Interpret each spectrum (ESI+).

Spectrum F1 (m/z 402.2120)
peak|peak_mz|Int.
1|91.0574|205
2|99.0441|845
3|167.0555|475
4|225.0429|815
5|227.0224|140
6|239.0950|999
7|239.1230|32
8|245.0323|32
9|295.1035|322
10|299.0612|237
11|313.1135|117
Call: Likely siloxane background ion. Estimated probability 0.95. tR 14.2 min.

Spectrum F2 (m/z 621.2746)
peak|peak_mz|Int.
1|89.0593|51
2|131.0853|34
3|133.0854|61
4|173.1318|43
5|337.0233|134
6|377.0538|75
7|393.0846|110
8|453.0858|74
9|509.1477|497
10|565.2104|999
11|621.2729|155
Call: Losses from the precursor: C4H8 to 565.2104. Fragments with one fitting formula: 133.0854 C6H13O3+, 89.0593 C4H9O2+. tR 14.3 min.

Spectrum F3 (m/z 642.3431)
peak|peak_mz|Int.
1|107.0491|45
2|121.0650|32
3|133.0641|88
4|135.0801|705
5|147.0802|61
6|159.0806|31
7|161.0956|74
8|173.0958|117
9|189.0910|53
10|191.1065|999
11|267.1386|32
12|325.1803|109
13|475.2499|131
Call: Fragments: 191.1065 C12H15O2+, 173.0958 C12H13O+, 135.0801 C9H11O+, 133.0641 C9H9O+. [M+NH4]+ of C39H44O7; best candidate, uncertain: CC(C)(c1ccc(OCC(O)COc2ccc(C(C)(C)c3ccc(OCC4CO4)cc3)cc2)cc1)c1ccc(OCC2CO2)cc1. Likely class: Benzene and substituted derivatives. Estimated probability 0.70. tR 14.3 min.
Chance of each structure for C39H44O7 [M+NH4]+: CC(C)(c1ccc(OCC(O)COc2ccc(C(C)(C)c3ccc(OCC4CO4)cc3)cc2)cc1)c1ccc(OCC2CO2)cc1 0.70; none of these 0.30

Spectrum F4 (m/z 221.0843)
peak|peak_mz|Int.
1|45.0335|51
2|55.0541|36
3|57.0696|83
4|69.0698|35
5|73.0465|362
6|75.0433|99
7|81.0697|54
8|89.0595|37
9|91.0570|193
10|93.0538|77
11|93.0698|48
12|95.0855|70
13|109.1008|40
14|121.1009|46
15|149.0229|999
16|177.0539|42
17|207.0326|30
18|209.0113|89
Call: Fragments with one fitting formula: 93.0538 C3H9O3+, 75.0433 C3H7O2+, 57.0696 C4H9+. tR 14.3 min.

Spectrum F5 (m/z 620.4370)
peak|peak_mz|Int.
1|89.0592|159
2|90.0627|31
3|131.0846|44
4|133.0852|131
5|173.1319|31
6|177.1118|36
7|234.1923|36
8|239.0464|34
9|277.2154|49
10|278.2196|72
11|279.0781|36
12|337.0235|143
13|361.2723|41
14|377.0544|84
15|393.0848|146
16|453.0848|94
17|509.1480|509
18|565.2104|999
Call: Composition C32H62NO10+; not identified further. This scan alone may not settle the call. Some main peaks are unassigned, so the spectrum may be mixed. tR 14.3 min.

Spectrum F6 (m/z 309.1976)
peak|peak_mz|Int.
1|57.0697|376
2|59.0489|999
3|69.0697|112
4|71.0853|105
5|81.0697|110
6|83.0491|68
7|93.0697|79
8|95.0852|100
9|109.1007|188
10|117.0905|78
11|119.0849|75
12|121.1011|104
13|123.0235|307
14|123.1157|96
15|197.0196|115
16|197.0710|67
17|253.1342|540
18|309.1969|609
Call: Losses from the precursor: C4H8 to 253.1342. Fragments with one fitting formula: 109.1007 C8H13+, 59.0489 C3H7O+, 57.0697 C4H9+. tR 14.3 min.

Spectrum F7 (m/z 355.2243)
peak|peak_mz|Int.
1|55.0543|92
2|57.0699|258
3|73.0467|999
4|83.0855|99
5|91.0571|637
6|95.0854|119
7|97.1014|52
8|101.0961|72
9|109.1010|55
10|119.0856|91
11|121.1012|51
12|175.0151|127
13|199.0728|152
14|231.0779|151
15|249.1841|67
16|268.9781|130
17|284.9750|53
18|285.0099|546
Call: Ion formula probably C16H36O6P+. The call may need more than this one scan. Some main peaks are unassigned, so the spectrum may be mixed. tR 14.3 min.

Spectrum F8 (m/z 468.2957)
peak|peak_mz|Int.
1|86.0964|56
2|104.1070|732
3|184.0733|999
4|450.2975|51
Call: Fragments with one fitting formula: 104.1070 C5H14NO+, 86.0964 C5H12N+. Commonly read as 104.1070 (choline), though other structures fit. tR 14.3 min.

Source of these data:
Source: Homo sapiens
Acquired on: Orbitrap Eclipse
Sample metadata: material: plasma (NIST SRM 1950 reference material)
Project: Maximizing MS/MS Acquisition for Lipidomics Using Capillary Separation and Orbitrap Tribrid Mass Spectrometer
